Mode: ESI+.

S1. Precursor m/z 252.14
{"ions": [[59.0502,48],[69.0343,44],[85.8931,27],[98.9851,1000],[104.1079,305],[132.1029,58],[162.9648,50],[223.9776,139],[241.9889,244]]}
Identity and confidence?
Fragments with one fitting formula: 132.1029 C6H14NO2+, 104.1079 C5H14NO+. Often a marker: 104.1079 (choline); isomers are possible. Elutes at 17.7 min.

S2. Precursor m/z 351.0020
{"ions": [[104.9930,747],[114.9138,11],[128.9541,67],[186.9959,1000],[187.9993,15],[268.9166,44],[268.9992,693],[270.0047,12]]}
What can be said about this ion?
Reads as salt cluster ion (C8H12O8Na5+). Elutes at 17.2 min.

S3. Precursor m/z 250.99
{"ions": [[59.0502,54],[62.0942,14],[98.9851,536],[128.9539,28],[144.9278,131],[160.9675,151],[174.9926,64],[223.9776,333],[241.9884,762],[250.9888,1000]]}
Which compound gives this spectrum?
Likely inorganic or metal-containing ion. Elutes at 17.5 min.

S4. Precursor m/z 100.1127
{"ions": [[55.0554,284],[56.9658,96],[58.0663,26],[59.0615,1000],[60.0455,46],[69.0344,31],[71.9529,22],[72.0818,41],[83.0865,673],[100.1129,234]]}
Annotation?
Fragments with one fitting formula: 83.0865 C6H11+. Elutes at 17.9 min.

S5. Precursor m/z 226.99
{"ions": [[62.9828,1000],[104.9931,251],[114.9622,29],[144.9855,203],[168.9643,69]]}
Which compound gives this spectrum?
Likely inorganic or metal-containing ion. Elutes at 17.0 min.

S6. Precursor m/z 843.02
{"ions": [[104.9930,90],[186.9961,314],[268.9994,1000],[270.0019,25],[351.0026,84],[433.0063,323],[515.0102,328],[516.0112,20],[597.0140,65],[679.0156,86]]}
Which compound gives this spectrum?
Reads as salt cluster ion (C20H30O20Na11+). Elutes at 16.9 min.

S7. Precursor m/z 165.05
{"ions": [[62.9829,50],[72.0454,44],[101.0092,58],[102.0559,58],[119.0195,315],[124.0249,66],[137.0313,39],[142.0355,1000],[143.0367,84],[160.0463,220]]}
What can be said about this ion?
Reads as magnesium adduct ion (MgC6H9N2O2+). Elutes at 17.7 min.

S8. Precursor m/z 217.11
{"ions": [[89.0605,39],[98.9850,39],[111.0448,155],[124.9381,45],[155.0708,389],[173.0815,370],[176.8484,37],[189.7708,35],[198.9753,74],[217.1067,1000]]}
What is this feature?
Unknown. Elutes at 17.7 min.

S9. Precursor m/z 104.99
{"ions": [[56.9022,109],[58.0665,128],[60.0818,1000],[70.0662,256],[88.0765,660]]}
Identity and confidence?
No confident match or formula. Elutes at 17.2 min.

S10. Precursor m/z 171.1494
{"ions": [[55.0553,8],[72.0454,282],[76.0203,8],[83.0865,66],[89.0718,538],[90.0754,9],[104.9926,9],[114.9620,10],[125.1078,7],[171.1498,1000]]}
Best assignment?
Fragments with one fitting formula: 89.0718 C3H9N2O+, 83.0865 C6H11+, 72.0454 C3H6NO+. Elutes at 17.6 min.

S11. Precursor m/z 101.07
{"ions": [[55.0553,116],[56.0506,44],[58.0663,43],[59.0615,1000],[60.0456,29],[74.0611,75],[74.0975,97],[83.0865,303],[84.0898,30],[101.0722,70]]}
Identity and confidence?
Fragments with one fitting formula: 74.0611 C3H8NO+. Elutes at 17.7 min.

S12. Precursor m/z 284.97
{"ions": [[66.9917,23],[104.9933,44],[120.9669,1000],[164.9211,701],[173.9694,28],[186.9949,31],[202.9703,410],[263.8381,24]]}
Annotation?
Likely inorganic or metal-containing ion. Elutes at 17.1 min.

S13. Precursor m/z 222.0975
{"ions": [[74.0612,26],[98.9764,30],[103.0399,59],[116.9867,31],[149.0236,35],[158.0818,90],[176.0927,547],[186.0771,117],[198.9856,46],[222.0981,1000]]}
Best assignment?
Fragments with one fitting formula: 158.0818 C7H12NO3+, 103.0399 C4H7O3+. Elutes at 17.8 min.

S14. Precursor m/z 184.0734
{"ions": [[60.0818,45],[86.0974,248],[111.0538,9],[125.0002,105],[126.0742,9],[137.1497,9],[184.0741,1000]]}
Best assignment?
Fragments with one fitting formula: 86.0974 C5H12N+, 60.0818 C3H10N+. Elutes at 17.1 min.

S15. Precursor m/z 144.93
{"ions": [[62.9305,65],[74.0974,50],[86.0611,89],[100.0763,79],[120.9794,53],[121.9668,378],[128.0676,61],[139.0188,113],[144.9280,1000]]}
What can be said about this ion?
Likely inorganic or metal-containing ion. A better scan would help confirm this. Elutes at 17.9 min.

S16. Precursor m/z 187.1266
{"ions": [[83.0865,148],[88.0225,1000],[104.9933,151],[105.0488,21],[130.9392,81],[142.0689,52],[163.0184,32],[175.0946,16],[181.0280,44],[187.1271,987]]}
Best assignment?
Fragments with one fitting formula: 83.0865 C6H11+. Elutes at 17.5 min.

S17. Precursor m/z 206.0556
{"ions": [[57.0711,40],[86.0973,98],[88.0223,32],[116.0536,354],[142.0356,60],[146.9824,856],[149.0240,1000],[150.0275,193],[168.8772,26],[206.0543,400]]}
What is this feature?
Not annotated. Elutes at 17.7 min.

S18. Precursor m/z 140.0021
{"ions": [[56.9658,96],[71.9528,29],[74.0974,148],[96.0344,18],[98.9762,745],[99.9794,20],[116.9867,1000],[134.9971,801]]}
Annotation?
Likely inorganic or metal-containing ion. Elutes at 17.6 min.

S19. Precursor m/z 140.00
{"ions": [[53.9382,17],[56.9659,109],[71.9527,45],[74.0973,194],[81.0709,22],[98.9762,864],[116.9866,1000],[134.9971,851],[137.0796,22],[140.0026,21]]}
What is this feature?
Likely inorganic or metal-containing ion. Elutes at 17.5 min.

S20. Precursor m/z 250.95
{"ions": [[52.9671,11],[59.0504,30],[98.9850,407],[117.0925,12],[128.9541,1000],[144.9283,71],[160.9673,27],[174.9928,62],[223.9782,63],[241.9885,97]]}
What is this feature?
Likely inorganic or metal-containing ion. Elutes at 17.1 min.

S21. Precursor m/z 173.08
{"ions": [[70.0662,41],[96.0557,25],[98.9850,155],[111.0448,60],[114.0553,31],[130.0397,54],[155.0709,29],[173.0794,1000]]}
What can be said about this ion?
Fragments with one fitting formula: 155.0709 C8H11O3+, 114.0553 C5H8NO2+, 111.0448 C6H7O2+, 96.0557 C4H6N3+, 70.0662 C4H8N+. Often a marker: 70.0662 (proline immonium); isomers are possible. Elutes at 17.3 min.

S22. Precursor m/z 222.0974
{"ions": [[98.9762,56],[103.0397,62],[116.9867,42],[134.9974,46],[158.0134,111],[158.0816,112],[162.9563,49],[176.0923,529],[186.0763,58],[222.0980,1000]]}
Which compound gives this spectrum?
Fragments with one fitting formula: 103.0397 C4H7O3+. Elutes at 17.5 min.

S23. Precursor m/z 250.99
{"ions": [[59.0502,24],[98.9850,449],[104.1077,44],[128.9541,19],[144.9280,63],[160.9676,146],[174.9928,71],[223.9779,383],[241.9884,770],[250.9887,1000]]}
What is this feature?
Likely inorganic or metal-containing ion. Elutes at 17.8 min.

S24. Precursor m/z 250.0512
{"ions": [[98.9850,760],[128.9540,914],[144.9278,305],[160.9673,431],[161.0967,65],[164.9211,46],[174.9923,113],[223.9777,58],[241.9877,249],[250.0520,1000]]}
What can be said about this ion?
Likely inorganic or metal-containing ion. A better scan would help confirm this. Elutes at 17.2 min.

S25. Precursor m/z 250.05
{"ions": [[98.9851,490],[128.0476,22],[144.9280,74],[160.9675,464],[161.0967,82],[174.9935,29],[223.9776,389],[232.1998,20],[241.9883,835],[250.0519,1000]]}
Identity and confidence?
Likely inorganic or metal-containing ion. Elutes at 17.8 min.

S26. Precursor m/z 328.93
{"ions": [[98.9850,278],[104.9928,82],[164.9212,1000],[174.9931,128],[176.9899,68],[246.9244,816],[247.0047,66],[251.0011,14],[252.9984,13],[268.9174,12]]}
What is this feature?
Likely inorganic or metal-containing ion. Elutes at 17.1 min.

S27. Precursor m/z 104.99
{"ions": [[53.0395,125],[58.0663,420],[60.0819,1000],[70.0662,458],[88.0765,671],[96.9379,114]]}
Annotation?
No confident match or formula. Elutes at 17.9 min.

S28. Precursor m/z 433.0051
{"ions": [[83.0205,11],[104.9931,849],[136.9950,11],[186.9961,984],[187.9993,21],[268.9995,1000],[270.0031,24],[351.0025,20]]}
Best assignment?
Reads as salt cluster ion (C10H15O10Na6+). Elutes at 17.0 min.

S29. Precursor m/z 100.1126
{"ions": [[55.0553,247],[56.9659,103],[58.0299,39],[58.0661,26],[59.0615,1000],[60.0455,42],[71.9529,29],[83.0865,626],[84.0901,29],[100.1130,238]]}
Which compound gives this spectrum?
Fragments with one fitting formula: 83.0865 C6H11+. Elutes at 17.3 min.

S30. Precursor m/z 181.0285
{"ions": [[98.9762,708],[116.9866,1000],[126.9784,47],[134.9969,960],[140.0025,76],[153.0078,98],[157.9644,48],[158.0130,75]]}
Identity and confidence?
Reads as calcium adduct ion (CaC6H9N2O2+). Elutes at 17.4 min.

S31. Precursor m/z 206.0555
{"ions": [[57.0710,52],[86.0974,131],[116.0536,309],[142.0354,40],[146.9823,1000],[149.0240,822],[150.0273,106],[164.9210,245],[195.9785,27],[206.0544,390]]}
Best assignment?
Not annotated. Elutes at 17.3 min.

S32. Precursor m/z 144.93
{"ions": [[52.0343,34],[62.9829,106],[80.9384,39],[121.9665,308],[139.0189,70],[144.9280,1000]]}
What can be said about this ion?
Likely inorganic or metal-containing ion. A better scan would help confirm this. Elutes at 17.4 min.

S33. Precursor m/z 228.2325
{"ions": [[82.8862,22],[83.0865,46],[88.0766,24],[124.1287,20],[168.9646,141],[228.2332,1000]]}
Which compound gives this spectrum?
Fragments with one fitting formula: 88.0766 C4H10NO+, 83.0865 C6H11+. Elutes at 17.9 min.

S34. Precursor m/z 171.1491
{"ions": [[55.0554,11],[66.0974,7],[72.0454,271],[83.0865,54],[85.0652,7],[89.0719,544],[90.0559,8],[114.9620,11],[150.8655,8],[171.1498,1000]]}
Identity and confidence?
Fragments with one fitting formula: 89.0719 C3H9N2O+, 83.0865 C6H11+, 72.0454 C3H6NO+. Elutes at 17.2 min.

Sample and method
Source: Nocardioides_sp
MS platform: Q Exactive
Preparation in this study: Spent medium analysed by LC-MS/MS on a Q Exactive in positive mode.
Sample metadata: method: Q Exactive, positive mode, LC-MS/MS; treatment: bacterial isolate incubation in plant exudates; material: spent medium; strain: URHA0020
Study: Avena isolates exudates uptake
Accession: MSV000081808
